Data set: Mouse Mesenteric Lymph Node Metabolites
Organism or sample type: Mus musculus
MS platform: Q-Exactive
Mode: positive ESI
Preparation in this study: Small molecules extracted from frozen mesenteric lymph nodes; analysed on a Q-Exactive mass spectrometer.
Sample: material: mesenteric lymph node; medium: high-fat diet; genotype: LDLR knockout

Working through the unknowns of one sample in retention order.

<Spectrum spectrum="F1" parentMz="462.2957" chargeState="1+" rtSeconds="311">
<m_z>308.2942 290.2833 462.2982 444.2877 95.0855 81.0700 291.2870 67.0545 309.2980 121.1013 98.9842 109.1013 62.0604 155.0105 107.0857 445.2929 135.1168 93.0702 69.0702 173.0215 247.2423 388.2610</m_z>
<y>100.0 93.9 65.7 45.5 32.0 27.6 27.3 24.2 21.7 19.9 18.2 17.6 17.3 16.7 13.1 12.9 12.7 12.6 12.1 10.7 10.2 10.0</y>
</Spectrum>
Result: Likely the lipid LPE O-18:3 (C23H44NO6P, [M+H]+).
Fragment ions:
- 62.0604: C2H8NO+
- 67.0545: C5H7+
- 69.0702: C5H9+
- 81.0700: C6H9+
- 93.0702: C7H9+
- 95.0855: C7H11+
- 98.9842: H4O4P+
- 107.0857: C8H11+
- 109.1013: C8H13+
- 121.1013: C9H13+
- 135.1168: C10H15+
- 155.0105: C3H8O5P+
- 173.0215: C3H10O6P+
- 247.2423: C18H31+
- 290.2833: C20H36N+
- 308.2942: C20H38NO+
- 388.2610: C20H39NO4P+
- 444.2877: C23H43NO5P+
- 462.2982: precursor

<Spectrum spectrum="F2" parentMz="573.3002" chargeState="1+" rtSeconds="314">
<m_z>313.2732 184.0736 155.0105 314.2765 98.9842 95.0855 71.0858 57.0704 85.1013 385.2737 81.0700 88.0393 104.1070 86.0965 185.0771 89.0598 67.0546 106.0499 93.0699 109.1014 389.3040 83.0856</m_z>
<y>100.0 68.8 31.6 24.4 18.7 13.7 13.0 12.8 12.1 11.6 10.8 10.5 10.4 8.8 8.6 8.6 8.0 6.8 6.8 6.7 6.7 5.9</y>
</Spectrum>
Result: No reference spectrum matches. No formula scored well. Small ions: 109.1014 C8H13+, 106.0499 C3H8NO3+, 104.1070 C5H14NO+, 95.0855 C7H11+, 93.0699 C7H9+, 89.0598 C4H9O2+, 88.0393 C3H6NO2+, 86.0965 C5H12N+, 85.1013 C6H13+, 83.0856 C6H11+, 81.0700 C6H9+, 71.0858 C5H11+, 67.0546 C5H7+, 57.0704 C4H9+.

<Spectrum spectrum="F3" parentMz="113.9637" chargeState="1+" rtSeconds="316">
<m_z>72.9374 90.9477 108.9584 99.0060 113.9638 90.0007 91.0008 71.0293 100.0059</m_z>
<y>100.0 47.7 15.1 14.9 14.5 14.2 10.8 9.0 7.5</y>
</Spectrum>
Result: Likely iron adduct ion: FeC2H4NO+.

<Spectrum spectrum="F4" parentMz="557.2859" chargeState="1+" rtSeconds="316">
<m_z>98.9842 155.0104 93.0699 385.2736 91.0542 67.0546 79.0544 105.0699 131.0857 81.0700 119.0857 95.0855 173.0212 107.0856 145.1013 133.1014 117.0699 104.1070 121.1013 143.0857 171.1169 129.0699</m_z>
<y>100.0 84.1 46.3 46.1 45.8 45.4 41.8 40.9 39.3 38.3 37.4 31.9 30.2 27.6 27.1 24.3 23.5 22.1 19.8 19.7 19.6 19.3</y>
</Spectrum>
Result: A weak lead: LPG 22:6, C28H45O9P, [M+H]+.
Fragment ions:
- 67.0546: C5H7+
- 79.0544: C6H7+
- 81.0700: C6H9+
- 91.0542: C7H7+
- 93.0699: C7H9+
- 95.0855: C7H11+
- 98.9842: H4O4P+
- 105.0699: C8H9+
- 107.0856: C8H11+
- 117.0699: C9H9+
- 119.0857: C9H11+
- 121.1013: C9H13+
- 129.0699: C10H9+
- 131.0857: C10H11+
- 133.1014: C10H13+
- 143.0857: C11H11+
- 145.1013: C11H13+
- 155.0104: C3H8O5P+
- 171.1169: C13H15+
- 173.0212: C3H10O6P+

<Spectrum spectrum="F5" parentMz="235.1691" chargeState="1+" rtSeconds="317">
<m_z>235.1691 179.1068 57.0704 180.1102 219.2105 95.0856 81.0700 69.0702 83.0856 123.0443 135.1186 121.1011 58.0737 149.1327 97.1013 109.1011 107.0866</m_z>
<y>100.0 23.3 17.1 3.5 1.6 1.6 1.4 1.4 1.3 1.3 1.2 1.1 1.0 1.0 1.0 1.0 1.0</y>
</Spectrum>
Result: [M+H]+ of C15H22O2, probably 3,5-Ditert-butyl-4-hydroxybenzaldehyde, CC(C)(C)c1cc(C=O)cc(C(C)(C)C)c1O.
Possible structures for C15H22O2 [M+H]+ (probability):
- 3,5-Ditert-butyl-4-hydroxybenzaldehyde, CC(C)(C)c1cc(C=O)cc(C(C)(C)C)c1O: 0.84
- 3,5-Di-tert-butylsalicylaldehyde, CC(C)(C)c1cc(C=O)c(O)c(C(C)(C)C)c1: 0.06
- something else: 0.10
Fragment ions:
- 57.0704: C4H9+
- 69.0702: C5H9+
- 81.0700: C6H9+
- 83.0856: C6H11+
- 95.0856: C7H11+
- 97.1013: C7H13+
- 107.0866: C8H11+
- 109.1011: C8H13+
- 121.1011: C9H13+
- 123.0443: C7H7O2+
- 149.1327: C11H17+
- 179.1068: C11H15O2+
- 235.1691: precursor

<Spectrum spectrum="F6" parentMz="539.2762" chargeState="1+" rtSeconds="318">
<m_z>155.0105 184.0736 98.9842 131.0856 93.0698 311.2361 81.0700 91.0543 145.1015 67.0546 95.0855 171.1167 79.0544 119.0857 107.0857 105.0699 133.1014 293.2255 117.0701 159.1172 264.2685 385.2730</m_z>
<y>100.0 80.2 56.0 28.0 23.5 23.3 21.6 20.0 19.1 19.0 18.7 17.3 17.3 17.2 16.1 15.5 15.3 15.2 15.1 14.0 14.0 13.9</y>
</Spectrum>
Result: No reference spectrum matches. No formula scored well. Small ions: 171.1167 C13H15+, 159.1172 C12H15+, 145.1015 C11H13+, 133.1014 C10H13+, 131.0856 C10H11+, 119.0857 C9H11+, 117.0701 C9H9+, 107.0857 C8H11+, 105.0699 C8H9+, 95.0855 C7H11+, 93.0698 C7H9+, 91.0543 C7H7+, 81.0700 C6H9+, 79.0544 C6H7+, 67.0546 C5H7+.

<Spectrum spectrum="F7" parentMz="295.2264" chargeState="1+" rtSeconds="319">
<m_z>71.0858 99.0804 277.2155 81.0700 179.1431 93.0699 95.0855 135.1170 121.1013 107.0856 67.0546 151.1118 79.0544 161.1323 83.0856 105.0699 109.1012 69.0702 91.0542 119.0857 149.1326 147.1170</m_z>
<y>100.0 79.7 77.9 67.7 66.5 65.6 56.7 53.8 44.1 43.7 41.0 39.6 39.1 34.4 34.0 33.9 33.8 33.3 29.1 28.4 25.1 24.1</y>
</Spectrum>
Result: Ion C18H31O3+, likely [M+H]+ of C18H30O3; structure open. Likely class: Fatty Acyls.
Fragment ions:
- 67.0546: C5H7+
- 69.0702: C5H9+
- 71.0858: C5H11+
- 79.0544: C6H7+
- 81.0700: C6H9+
- 83.0856: C6H11+
- 91.0542: C7H7+
- 93.0699: C7H9+
- 95.0855: C7H11+
- 99.0804: C6H11O+
- 105.0699: C8H9+
- 107.0856: C8H11+
- 109.1012: C8H13+
- 119.0857: C9H11+
- 121.1013: C9H13+
- 135.1170: C10H15+
- 147.1170: C11H15+
- 149.1326: C11H17+
- 151.1118: C10H15O+
- 161.1323: C12H17+
- 179.1431: C12H19O+
- 277.2155: C18H29O2+

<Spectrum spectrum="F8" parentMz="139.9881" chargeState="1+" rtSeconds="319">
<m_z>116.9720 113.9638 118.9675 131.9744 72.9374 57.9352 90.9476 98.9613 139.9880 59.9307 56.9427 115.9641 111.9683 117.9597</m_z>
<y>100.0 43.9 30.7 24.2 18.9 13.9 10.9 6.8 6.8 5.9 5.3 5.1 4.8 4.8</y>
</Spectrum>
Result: Likely inorganic or metal-containing ion.

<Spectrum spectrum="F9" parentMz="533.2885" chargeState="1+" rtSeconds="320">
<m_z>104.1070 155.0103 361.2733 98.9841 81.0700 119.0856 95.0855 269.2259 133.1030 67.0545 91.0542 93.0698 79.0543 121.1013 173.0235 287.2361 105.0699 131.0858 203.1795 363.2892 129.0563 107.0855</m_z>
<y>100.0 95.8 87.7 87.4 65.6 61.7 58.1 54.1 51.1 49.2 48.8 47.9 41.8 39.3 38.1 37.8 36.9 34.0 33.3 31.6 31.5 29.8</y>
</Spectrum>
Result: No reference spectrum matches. No formula scored well. Small ions: 131.0858 C10H11+, 121.1013 C9H13+, 119.0856 C9H11+, 107.0855 C8H11+, 105.0699 C8H9+, 104.1070 C5H14NO+, 95.0855 C7H11+, 93.0698 C7H9+, 91.0542 C7H7+, 81.0700 C6H9+, 79.0543 C6H7+, 67.0545 C5H7+.

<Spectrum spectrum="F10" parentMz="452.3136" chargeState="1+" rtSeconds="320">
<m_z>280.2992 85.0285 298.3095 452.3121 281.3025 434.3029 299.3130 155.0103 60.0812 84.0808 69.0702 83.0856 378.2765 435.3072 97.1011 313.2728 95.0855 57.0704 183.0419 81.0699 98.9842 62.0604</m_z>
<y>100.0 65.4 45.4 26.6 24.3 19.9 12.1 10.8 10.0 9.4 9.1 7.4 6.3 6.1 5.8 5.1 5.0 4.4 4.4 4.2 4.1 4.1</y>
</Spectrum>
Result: A weak lead: LPE O-17:1, C22H46NO6P, [M+H]+.
Fragment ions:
- 57.0704: C4H9+
- 60.0812: C3H10N+
- 62.0604: C2H8NO+
- 69.0702: C5H9+
- 81.0699: C6H9+
- 83.0856: C6H11+
- 84.0808: C5H10N+
- 85.0285: C4H5O2+
- 95.0855: C7H11+
- 97.1011: C7H13+
- 98.9842: H4O4P+
- 155.0103: C3H8O5P+
- 183.0419: C5H12O5P+
- 280.2992: C19H38N+
- 298.3095: C19H40NO+
- 313.2728: C19H37O3+
- 378.2765: C19H41NO4P+
- 434.3029: C22H45NO5P+
- 452.3121: precursor

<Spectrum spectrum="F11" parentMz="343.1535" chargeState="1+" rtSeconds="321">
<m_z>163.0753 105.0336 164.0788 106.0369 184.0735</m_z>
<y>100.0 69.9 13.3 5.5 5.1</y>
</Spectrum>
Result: [M+H]+ of C20H22O5; best candidate, uncertain: Di(propylene glycol) dibenzoate, CC(COCC(C)OC(=O)c1ccccc1)OC(=O)c1ccccc1. Likely class: Benzene and substituted derivatives.
Possible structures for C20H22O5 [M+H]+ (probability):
- Di(propylene glycol) dibenzoate, CC(COCC(C)OC(=O)c1ccccc1)OC(=O)c1ccccc1: 0.60
- 2-(2-benzoyloxypropoxy)propyl benzoate, CC(COC(=O)c1ccccc1)OCC(C)OC(=O)c1ccccc1: 0.11
- 3-(3-benzoyloxypropoxy)propyl benzoate, O=C(OCCCOCCCOC(=O)c1ccccc1)c1ccccc1: 0.10
- 2-(1-benzoyloxypropan-2-yloxy)propyl benzoate, CC(COC(=O)c1ccccc1)OC(C)COC(=O)c1ccccc1: 0.09
- something else: 0.10
Fragment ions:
- 105.0336: C7H5O+
- 163.0753: C10H11O2+

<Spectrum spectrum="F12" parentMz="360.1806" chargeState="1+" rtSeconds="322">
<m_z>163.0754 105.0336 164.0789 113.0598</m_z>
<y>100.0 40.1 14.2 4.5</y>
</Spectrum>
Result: [M+NH4]+ of C20H22O5; best candidate, uncertain: Di(propylene glycol) dibenzoate, CC(COCC(C)OC(=O)c1ccccc1)OC(=O)c1ccccc1. Likely class: Benzene and substituted derivatives.
Possible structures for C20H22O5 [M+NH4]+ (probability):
- Di(propylene glycol) dibenzoate, CC(COCC(C)OC(=O)c1ccccc1)OC(=O)c1ccccc1: 0.61
- 2-(2-benzoyloxypropoxy)propyl benzoate, CC(COC(=O)c1ccccc1)OCC(C)OC(=O)c1ccccc1: 0.14
- 2-(1-benzoyloxypropan-2-yloxy)propyl benzoate, CC(COC(=O)c1ccccc1)OC(C)COC(=O)c1ccccc1: 0.06
- 3-(3-benzoyloxypropoxy)propyl benzoate, O=C(OCCCOCCCOC(=O)c1ccccc1)c1ccccc1: 0.04
- something else: 0.15
Fragment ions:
- 105.0336: C7H5O+
- 113.0598: C6H9O2+
- 163.0754: C10H11O2+

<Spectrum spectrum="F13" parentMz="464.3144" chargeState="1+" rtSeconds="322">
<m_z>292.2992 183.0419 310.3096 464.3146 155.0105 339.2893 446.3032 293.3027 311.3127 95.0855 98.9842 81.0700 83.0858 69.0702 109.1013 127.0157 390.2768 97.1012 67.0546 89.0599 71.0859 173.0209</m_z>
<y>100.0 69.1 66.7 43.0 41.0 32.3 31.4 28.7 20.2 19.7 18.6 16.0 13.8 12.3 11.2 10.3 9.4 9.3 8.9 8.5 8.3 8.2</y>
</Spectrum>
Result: A weak lead: LPE O-18:2, C23H46NO6P, [M+H]+.
Fragment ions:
- 67.0546: C5H7+
- 69.0702: C5H9+
- 71.0859: C5H11+
- 81.0700: C6H9+
- 83.0858: C6H11+
- 95.0855: C7H11+
- 97.1012: C7H13+
- 98.9842: H4O4P+
- 109.1013: C8H13+
- 127.0157: C2H8O4P+
- 155.0105: C3H8O5P+
- 173.0209: C3H10O6P+
- 183.0419: C5H12O5P+
- 292.2992: C20H38N+
- 310.3096: C20H40NO+
- 339.2893: C21H39O3+
- 390.2768: C20H41NO4P+
- 446.3032: C23H45NO5P+
- 464.3146: precursor

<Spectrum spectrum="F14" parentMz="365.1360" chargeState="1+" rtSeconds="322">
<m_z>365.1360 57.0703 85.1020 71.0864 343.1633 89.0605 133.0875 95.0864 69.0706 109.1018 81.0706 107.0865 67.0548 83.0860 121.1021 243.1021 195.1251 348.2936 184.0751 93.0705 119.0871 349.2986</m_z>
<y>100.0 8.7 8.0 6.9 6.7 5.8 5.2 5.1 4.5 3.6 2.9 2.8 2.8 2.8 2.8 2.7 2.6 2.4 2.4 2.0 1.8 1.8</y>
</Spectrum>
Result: Best ion formula, uncertain: C20H22NaO5+.
Fragment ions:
- 57.0703: C4H9+
- 67.0548: C5H7+
- 69.0706: C5H9+
- 71.0864: C5H11+
- 81.0706: C6H9+
- 83.0860: C6H11+
- 85.1020: C6H13+
- 93.0705: C7H9+
- 95.0864: C7H11+
- 107.0865: C8H11+
- 109.1018: C8H13+
- 121.1021: C9H13+
- 243.1021: C15H15O3+
- 365.1360: precursor

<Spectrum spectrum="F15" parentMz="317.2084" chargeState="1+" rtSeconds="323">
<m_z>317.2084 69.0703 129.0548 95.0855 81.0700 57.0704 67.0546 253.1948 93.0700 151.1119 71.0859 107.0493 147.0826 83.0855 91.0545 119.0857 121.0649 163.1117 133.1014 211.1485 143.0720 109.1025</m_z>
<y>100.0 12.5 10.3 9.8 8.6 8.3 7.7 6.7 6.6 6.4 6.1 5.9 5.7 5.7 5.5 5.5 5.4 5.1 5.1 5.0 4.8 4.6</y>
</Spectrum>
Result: Ion C18H30NaO3+, likely [M+Na]+ of C18H30O3; structure open.
Fragment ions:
- 57.0704: C4H9+
- 67.0546: C5H7+
- 69.0703: C5H9+
- 71.0859: C5H11+
- 81.0700: C6H9+
- 83.0855: C6H11+
- 91.0545: C7H7+
- 93.0700: C7H9+
- 95.0855: C7H11+
- 107.0493: C7H7O+
- 119.0857: C9H11+
- 121.0649: C8H9O+
- 129.0548: C6H9O3+
- 133.1014: C10H13+
- 151.1119: C10H15O+
- 163.1117: C11H15O+
- 211.1485: C16H19+
- 317.2084: precursor

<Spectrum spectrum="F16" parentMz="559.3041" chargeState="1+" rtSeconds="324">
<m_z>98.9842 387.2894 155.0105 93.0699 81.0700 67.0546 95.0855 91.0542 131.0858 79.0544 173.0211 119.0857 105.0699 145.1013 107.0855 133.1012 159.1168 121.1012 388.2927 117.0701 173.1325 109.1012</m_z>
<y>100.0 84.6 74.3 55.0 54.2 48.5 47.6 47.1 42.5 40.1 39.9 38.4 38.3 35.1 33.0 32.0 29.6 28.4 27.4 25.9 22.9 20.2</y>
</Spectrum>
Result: A weak lead: LPG 22:5, C28H47O9P, [M+H]+.
Fragment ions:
- 67.0546: C5H7+
- 79.0544: C6H7+
- 81.0700: C6H9+
- 91.0542: C7H7+
- 93.0699: C7H9+
- 95.0855: C7H11+
- 98.9842: H4O4P+
- 105.0699: C8H9+
- 107.0855: C8H11+
- 109.1012: C8H13+
- 117.0701: C9H9+
- 119.0857: C9H11+
- 121.1012: C9H13+
- 131.0858: C10H11+
- 133.1012: C10H13+
- 145.1013: C11H13+
- 155.0105: C3H8O5P+
- 159.1168: C12H15+
- 173.0211: C3H10O6P+
- 173.1325: C13H17+
- 387.2894: C25H39O3+

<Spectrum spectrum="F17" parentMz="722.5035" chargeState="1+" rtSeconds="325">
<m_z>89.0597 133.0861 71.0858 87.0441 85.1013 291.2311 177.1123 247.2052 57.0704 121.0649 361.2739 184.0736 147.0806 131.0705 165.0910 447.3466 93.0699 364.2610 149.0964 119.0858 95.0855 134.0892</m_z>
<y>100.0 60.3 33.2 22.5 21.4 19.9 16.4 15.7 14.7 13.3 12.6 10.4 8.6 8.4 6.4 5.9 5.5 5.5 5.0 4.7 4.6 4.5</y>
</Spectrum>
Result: Tentatively CCCCCCCCCc1ccc(OCCOCCOCCOCCOCCOCCOCCOCCOCCOCCOCCO)cc1 or a related isomer (C37H68O12, [M+NH4]+). Likely class: Phenol ethers.
Possible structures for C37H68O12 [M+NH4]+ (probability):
- CCCCCCCCCc1ccc(OCCOCCOCCOCCOCCOCCOCCOCCOCCOCCOCCO)cc1: 0.37
- CCCCCCC(C)(C)c1ccc(OCCOCCOCCOCCOCCOCCOCCOCCOCCOCCOCCO)cc1: 0.11
- CCC(C)CCC(CC)c1ccc(OCCOCCOCCOCCOCCOCCOCCOCCOCCOCCOCCO)cc1: 0.06
- something else: 0.46
Fragment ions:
- 57.0704: C4H9+
- 71.0858: C5H11+
- 85.1013: C6H13+
- 87.0441: C4H7O2+
- 89.0597: C4H9O2+
- 93.0699: C7H9+
- 95.0855: C7H11+
- 119.0858: C9H11+
- 121.0649: C8H9O+
- 131.0705: C6H11O3+
- 133.0861: C6H13O3+
- 147.0806: C10H11O+
- 149.0964: C10H13O+
- 165.0910: C10H13O2+
- 177.1123: C8H17O4+
- 184.0736: C9H12O4+•
- 247.2052: C17H27O+
- 291.2311: C19H31O2+
- 361.2739: C23H37O3+

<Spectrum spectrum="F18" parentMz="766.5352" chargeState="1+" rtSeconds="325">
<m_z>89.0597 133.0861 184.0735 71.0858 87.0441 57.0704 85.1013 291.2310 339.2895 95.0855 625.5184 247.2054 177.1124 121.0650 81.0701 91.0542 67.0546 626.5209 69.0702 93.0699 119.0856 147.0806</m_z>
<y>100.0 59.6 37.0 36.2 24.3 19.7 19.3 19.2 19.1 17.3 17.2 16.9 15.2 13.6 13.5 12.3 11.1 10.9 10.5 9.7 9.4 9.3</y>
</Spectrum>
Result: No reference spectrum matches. No formula scored well. Losses from the precursor: C2H8NO4P to 625.5184. Small ions: 119.0856 C9H11+, 95.0855 C7H11+, 93.0699 C7H9+, 91.0542 C7H7+, 89.0597 C4H9O2+, 87.0441 C4H7O2+, 85.1013 C6H13+, 81.0701 C6H9+, 71.0858 C5H11+, 69.0702 C5H9+, 67.0546 C5H7+, 57.0704 C4H9+.

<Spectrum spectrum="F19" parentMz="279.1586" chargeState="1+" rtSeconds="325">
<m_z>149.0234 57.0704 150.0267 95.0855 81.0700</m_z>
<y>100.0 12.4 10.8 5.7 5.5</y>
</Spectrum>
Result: Tentatively Dibutyl phthalate, CCCCOC(=O)c1ccccc1C(=O)OCCCC or a related isomer (C16H22O4, [M+H]+). Likely class: Benzene and substituted derivatives.
Possible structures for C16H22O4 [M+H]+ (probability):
- Dibutyl phthalate, CCCCOC(=O)c1ccccc1C(=O)OCCCC: 0.67
- Diisobutyl phthalate, CC(C)COC(=O)c1ccccc1C(=O)OCC(C)C: 0.08
- something else: 0.25
Fragment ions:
- 57.0704: C4H9+
- 81.0700: C6H9+
- 95.0855: C7H11+
- 149.0234: C8H5O3+

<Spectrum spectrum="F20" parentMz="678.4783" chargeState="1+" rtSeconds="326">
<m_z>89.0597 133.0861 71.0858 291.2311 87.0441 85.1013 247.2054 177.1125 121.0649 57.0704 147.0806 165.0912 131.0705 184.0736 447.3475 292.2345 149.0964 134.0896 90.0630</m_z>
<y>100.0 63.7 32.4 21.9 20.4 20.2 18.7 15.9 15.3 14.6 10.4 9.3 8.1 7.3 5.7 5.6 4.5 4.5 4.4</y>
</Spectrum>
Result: Tentatively CCCCCCCCCc1ccc(OCCOCCOCCOCCOCCOCCOCCOCCOCCOCCO)cc1 or a related isomer (C35H64O11, [M+NH4]+).
Possible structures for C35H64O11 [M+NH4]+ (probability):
- CCCCCCCCCc1ccc(OCCOCCOCCOCCOCCOCCOCCOCCOCCOCCO)cc1: 0.17
- CCCCCCC(C)(C)c1ccc(OCCOCCOCCOCCOCCOCCOCCOCCOCCOCCO)cc1: 0.14
- CC(C)CC(C)CC(C)c1ccc(OCCOCCOCCOCCOCCOCCOCCOCCOCCOCCO)cc1: 0.06
- something else: 0.63
Fragment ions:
- 57.0704: C4H9+
- 71.0858: C5H11+
- 85.1013: C6H13+
- 87.0441: C4H7O2+
- 89.0597: C4H9O2+
- 121.0649: C8H9O+
- 131.0705: C6H11O3+
- 133.0861: C6H13O3+
- 147.0806: C10H11O+
- 149.0964: C10H13O+
- 165.0912: C10H13O2+
- 177.1125: C8H17O4+
- 247.2054: C17H27O+
- 291.2311: C19H31O2+

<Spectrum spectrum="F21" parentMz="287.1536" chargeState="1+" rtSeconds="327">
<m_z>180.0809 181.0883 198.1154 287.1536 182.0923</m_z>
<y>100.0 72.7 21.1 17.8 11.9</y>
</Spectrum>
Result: Ion C20H19N2+, likely [M+H]+ of C20H18N2; structure open.
Fragment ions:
- 180.0809: C13H10N+
- 181.0883: C13H11N+•
- 198.1154: C13H14N2+•
- 287.1536: precursor

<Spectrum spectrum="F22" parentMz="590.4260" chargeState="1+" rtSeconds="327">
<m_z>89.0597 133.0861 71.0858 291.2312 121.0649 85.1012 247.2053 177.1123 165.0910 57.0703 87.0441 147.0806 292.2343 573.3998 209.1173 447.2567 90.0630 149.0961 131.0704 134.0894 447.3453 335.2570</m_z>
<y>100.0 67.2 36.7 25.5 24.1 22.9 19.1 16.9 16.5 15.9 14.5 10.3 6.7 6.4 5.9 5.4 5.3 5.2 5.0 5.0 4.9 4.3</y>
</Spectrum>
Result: Tentatively CCCCCCCCCc1ccc(OCCOCCOCCOCCOCCOCCOCCOCCO)cc1 or a related isomer (C31H56O9, [M+NH4]+). Likely class: Phenol ethers.
Possible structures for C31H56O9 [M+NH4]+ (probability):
- CCCCCCCCCc1ccc(OCCOCCOCCOCCOCCOCCOCCOCCO)cc1: 0.42
- CCCCCCC(C)(C)c1ccc(OCCOCCOCCOCCOCCOCCOCCOCCO)cc1: 0.07
- CCC(C)CCC(CC)c1ccc(OCCOCCOCCOCCOCCOCCOCCOCCO)cc1: 0.03
- something else: 0.48
Fragment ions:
- 57.0703: C4H9+
- 71.0858: C5H11+
- 85.1012: C6H13+
- 87.0441: C4H7O2+
- 121.0649: C8H9O+
- 131.0704: C6H11O3+
- 147.0806: C10H11O+
- 149.0961: C10H13O+
- 165.0910: C10H13O2+
- 209.1173: C12H17O3+
- 247.2053: C17H27O+
- 291.2312: C19H31O2+
- 447.2567: C22H39O9+
- 447.3453: C28H47O4+
- 573.3998: C31H57O9+
